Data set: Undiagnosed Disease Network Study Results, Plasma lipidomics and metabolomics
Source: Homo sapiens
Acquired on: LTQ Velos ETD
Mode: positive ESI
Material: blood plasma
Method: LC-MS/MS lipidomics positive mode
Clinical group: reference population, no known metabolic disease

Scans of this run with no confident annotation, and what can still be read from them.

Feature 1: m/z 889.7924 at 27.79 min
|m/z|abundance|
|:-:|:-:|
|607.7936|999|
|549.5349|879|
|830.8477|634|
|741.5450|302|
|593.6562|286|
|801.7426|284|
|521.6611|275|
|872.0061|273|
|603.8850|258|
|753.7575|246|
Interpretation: Best ion formula, uncertain: C55H105N2O6+. This ion alone may not settle the call.

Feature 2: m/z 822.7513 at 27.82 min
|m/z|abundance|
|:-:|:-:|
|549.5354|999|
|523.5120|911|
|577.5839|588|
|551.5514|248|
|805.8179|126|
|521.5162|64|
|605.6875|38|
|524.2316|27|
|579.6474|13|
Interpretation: Best ion formula, uncertain: C51H100NO6+. This scan alone may not settle the call.

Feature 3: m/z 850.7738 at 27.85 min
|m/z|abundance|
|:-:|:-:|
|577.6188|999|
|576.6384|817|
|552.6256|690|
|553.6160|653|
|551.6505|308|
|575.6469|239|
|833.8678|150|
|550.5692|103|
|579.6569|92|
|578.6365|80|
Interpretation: Best ion formula, uncertain: C53H102NO6+. What was isolated is the M+2 isotope of that ion.
